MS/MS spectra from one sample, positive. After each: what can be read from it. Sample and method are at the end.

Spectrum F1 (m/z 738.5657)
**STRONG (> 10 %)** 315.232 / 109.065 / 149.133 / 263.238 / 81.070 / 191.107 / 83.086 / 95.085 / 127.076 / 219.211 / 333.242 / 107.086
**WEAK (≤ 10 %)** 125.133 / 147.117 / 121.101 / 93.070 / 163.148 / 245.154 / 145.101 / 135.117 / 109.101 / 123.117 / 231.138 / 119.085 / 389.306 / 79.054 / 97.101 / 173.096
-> Tentative formulas, best first: C46H76NO6+ 0.54. The first would be C46H72O6 as [M+NH4]+. Under C46H76NO6+: fragments: 333.242 C21H33O3+, 315.232 C21H31O2+, 263.238 C18H31O+, 245.154 C16H21O2+, 231.138 C15H19O2+, 219.211 C16H27+, 191.107 C12H15O2+, 163.148 C12H19+, 149.133 C11H17+, 147.117 C11H15+, 145.101 C11H13+, 135.117 C10H15+, 127.076 C7H11O2+, 125.133 C9H17+, 123.117 C9H15+, 121.101 C9H13+, 109.101 C8H13+, 109.065 C7H9O+, 107.086 C8H11+, 95.085 C7H11+, 93.070 C7H9+, 83.086 C6H11+, 81.070 C6H9+. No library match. It comes off at 1350 s.

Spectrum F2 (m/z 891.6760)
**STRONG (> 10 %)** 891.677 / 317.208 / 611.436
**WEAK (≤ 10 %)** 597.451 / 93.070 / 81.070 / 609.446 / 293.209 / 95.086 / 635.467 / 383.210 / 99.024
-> Fragments with one fitting formula: 95.086 C7H11+, 93.070 C7H9+, 81.070 C6H9+. No formula scored well. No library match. It comes off at 1354 s.

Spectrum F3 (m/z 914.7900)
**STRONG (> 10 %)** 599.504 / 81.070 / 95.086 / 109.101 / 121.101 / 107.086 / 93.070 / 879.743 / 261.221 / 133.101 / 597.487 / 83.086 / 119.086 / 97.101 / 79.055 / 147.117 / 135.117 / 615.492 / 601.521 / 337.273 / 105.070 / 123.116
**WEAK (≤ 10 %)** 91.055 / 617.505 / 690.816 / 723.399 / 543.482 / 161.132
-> Fragments with one fitting formula: 161.132 C12H17+, 147.117 C11H15+, 135.117 C10H15+, 133.101 C10H13+, 123.116 C9H15+, 121.101 C9H13+, 119.086 C9H11+, 109.101 C8H13+, 107.086 C8H11+, 105.070 C8H9+, 97.101 C7H13+, 95.086 C7H11+, 93.070 C7H9+, 91.055 C7H7+, 83.086 C6H11+, 81.070 C6H9+, 79.055 C6H7+. No formula scored well. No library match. It comes off at 1356 s.

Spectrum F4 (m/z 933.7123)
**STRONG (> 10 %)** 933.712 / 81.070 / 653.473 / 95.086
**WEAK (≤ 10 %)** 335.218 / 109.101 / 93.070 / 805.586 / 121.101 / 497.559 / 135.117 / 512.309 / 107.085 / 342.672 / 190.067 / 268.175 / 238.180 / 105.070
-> Ion formula probably C57H98NaO8+. It comes off at 1367 s.
Peak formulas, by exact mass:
  m/z 81.070 C6H9+
  m/z 93.070 C7H9+
  m/z 95.086 C7H11+
  m/z 105.070 C8H9+
  m/z 107.085 C8H11+
  m/z 109.101 C8H13+
  m/z 121.101 C9H13+
  m/z 135.117 C10H15+
  m/z 335.218 C18H32NaO4+
  m/z 653.473 C39H66NaO6+
  m/z 933.712 C57H98NaO8+ (precursor)

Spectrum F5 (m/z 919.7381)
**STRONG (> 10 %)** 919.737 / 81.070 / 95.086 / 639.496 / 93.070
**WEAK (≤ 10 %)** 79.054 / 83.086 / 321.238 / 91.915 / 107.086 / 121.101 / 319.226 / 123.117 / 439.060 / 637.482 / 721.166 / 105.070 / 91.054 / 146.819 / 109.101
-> Ion formula probably C57H100NaO7+. It comes off at 1371 s.
Peak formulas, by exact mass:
  m/z 79.054 C6H7+
  m/z 81.070 C6H9+
  m/z 83.086 C6H11+
  m/z 91.054 C7H7+
  m/z 93.070 C7H9+
  m/z 95.086 C7H11+
  m/z 105.070 C8H9+
  m/z 107.086 C8H11+
  m/z 109.101 C8H13+
  m/z 121.101 C9H13+
  m/z 123.117 C9H15+
  m/z 919.737 C57H100NaO7+ (precursor)

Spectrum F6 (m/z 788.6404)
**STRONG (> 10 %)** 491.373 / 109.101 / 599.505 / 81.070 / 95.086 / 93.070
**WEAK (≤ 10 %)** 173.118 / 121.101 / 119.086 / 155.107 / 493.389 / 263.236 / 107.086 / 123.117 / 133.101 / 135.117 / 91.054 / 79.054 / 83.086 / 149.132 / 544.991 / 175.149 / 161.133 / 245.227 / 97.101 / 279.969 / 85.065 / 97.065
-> Likely formula C48H82O7 ([M+NH4]+, ion C48H86NO7+). Likely class: Glycerolipids. Estimated probability 0.96. It comes off at 1372 s.
Peak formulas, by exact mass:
  m/z 81.070 C6H9+
  m/z 93.070 C7H9+
  m/z 95.086 C7H11+
  m/z 107.086 C8H11+
  m/z 109.101 C8H13+
  m/z 119.086 C9H11+
  m/z 121.101 C9H13+
  m/z 123.117 C9H15+
  m/z 155.107 C9H15O2+
  m/z 173.118 C9H17O3+
  m/z 263.236 C18H31O+
  m/z 491.373 C30H51O5+
  m/z 493.389 C30H53O5+
  m/z 599.505 C39H67O4+

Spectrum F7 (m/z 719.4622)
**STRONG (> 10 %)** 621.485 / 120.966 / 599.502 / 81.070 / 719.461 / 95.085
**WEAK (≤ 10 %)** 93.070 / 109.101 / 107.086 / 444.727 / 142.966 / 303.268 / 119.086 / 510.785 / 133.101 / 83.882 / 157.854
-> Ion formula probably C39H69NaO8P+. Estimated probability 0.67. It comes off at 1372 s.
Peak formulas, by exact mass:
  m/z 81.070 C6H9+
  m/z 93.070 C7H9+
  m/z 95.085 C7H11+
  m/z 599.502 C37H68NaO4+
  m/z 621.485 C39H66NaO4+
  m/z 719.461 C39H69NaO8P+ (precursor)

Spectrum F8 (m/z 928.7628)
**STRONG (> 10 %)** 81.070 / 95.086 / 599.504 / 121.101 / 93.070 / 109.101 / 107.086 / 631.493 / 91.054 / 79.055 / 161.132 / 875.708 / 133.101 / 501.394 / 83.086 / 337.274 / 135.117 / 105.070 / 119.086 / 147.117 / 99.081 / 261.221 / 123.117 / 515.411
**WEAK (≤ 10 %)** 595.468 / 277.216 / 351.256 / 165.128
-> Ion formula probably C57H102NO8+. It comes off at 1373 s.
Peak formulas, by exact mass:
  m/z 79.055 C6H7+
  m/z 81.070 C6H9+
  m/z 83.086 C6H11+
  m/z 91.054 C7H7+
  m/z 93.070 C7H9+
  m/z 95.086 C7H11+
  m/z 99.081 C6H11O+
  m/z 105.070 C8H9+
  m/z 107.086 C8H11+
  m/z 109.101 C8H13+
  m/z 119.086 C9H11+
  m/z 121.101 C9H13+
  m/z 123.117 C9H15+
  m/z 133.101 C10H13+
  m/z 135.117 C10H15+
  m/z 147.117 C11H15+
  m/z 161.132 C12H17+
  m/z 165.128 C11H17O+
  m/z 261.221 C18H29O+
  m/z 277.216 C18H29O2+
  m/z 337.274 C21H37O3+
  m/z 501.394 C32H53O4+
  m/z 515.411 C33H55O4+
  m/z 599.504 C39H67O4+
  m/z 631.493 C39H67O6+
  m/z 875.708 C57H95O6+

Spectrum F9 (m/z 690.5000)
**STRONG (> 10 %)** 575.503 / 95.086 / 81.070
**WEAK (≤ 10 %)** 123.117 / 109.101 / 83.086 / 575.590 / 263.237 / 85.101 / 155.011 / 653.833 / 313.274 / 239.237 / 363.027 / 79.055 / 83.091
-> Fragments with one fitting formula: 123.117 C9H15+, 109.101 C8H13+, 95.086 C7H11+, 83.086 C6H11+, 81.070 C6H9+. No formula scored well. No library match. It comes off at 1374 s.

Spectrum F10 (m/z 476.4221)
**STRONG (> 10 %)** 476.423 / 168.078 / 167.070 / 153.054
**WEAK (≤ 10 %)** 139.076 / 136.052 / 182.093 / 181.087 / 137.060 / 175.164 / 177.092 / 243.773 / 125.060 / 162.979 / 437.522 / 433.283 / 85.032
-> Tentative formulas, best first: C27H59NO3P+ 0.10. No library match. It comes off at 1375 s.

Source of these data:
Sample origin: Fusarium culmorum
Acquired on: Q-Exactive
Preparation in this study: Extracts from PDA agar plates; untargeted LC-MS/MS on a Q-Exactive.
Treatment: monoculture
Medium: PDA agar
Data set: Fusarium - Serratia Interaction
Keywords: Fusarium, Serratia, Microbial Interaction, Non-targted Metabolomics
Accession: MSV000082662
